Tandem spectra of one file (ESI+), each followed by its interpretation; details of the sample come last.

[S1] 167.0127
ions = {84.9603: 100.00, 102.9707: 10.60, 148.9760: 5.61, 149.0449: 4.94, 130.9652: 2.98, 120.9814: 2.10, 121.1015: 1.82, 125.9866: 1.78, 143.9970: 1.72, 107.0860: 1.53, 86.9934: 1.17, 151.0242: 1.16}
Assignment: Probably not a sample metabolite as such: calcium adduct ion, CaC5H7N2O2+. (p = 0.51). RT = 10.9 min

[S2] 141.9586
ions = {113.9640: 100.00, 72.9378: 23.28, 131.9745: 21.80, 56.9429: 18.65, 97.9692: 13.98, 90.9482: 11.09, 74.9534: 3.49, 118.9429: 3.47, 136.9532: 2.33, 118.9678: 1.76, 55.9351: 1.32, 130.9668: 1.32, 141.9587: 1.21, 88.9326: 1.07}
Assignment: Likely inorganic or metal-containing ion. (p = 0.80). RT = 10.9 min

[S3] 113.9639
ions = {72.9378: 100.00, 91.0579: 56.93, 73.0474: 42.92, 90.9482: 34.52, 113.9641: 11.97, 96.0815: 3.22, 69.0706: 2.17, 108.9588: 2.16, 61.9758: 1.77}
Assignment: Probably not a sample metabolite as such: iron adduct ion, FeC2H4NO+. (p = 0.97). RT = 10.9 min

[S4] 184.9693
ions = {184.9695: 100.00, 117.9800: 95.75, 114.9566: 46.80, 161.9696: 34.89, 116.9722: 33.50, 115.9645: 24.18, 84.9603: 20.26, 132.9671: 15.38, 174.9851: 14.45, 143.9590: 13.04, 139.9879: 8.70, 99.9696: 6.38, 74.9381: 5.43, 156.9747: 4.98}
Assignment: Likely inorganic or metal-containing ion. (p = 0.80). RT = 10.9 min

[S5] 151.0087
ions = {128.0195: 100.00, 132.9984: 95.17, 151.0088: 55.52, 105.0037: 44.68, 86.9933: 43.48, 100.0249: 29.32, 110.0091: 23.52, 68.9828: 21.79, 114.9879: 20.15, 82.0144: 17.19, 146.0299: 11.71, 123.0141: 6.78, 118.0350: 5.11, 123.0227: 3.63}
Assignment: Probably not a sample metabolite as such: magnesium adduct ion, MgC3H6NO3Na+. (p = 0.81). RT = 10.9 min

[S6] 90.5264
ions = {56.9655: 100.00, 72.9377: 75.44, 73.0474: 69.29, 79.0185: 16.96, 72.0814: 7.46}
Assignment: No formula scored well. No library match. RT = 11.0 min

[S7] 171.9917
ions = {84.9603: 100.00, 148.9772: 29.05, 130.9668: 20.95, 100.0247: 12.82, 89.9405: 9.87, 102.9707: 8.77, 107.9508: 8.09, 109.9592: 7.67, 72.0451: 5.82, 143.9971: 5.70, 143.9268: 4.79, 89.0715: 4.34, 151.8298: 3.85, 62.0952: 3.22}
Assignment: Likely inorganic or metal-containing ion. (p = 0.80). RT = 11.0 min

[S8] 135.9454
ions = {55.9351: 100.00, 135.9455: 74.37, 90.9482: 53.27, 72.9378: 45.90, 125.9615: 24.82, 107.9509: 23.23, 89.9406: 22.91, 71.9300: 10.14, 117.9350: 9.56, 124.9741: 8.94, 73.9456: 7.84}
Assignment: Likely inorganic or metal-containing ion. (p = 0.80). RT = 10.9 min

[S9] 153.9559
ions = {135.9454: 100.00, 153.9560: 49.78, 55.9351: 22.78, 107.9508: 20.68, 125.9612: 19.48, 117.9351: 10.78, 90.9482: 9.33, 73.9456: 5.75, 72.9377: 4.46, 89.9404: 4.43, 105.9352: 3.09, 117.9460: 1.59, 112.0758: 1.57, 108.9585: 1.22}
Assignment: Likely inorganic or metal-containing ion. (p = 0.80). RT = 11.0 min

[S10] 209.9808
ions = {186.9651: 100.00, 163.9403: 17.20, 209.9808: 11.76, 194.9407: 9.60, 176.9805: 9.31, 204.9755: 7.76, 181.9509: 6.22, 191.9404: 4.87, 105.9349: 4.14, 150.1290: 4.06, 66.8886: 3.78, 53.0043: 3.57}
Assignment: Likely inorganic or metal-containing ion. (p = 0.80). RT = 10.9 min

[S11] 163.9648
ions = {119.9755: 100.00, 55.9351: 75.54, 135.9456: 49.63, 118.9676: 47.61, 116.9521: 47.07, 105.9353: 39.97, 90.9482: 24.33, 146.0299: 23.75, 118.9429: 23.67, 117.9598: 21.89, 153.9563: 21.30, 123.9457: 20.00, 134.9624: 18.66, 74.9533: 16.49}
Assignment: Likely inorganic or metal-containing ion. (p = 0.80). RT = 10.8 min

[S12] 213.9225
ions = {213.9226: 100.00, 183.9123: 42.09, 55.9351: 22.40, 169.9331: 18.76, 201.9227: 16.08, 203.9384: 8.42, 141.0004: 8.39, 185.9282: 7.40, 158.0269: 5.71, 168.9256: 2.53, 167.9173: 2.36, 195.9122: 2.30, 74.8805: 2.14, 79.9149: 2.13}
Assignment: Likely inorganic or metal-containing ion. (p = 0.80). RT = 10.9 min

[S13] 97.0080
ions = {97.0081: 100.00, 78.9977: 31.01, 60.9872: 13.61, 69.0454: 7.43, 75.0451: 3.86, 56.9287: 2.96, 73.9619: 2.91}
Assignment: Losses from the precursor: H2O to 78.9977, 2 H2O to 60.9872. No formula scored well. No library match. RT = 10.8 min

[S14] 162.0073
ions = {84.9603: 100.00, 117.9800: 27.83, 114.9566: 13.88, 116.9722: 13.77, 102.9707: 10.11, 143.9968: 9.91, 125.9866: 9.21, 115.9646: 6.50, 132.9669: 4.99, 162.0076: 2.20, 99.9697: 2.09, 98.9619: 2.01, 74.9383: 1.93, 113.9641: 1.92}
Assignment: Likely inorganic or metal-containing ion. (p = 0.80). RT = 11.0 min

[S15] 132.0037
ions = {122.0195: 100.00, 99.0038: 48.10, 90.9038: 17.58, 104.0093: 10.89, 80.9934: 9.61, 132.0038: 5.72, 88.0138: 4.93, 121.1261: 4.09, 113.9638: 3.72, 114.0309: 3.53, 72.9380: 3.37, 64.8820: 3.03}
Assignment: Probably not a sample metabolite as such: magnesium adduct ion, MgC4H5O2Na+. (p = 0.51). RT = 10.9 min

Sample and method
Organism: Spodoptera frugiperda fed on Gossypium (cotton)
Mass spectrometer: Q Exactive
Preparation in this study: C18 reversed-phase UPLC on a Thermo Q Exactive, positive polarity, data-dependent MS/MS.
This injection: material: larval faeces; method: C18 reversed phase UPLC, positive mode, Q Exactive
Data set: Massive Cotton pos gutcontent faeces
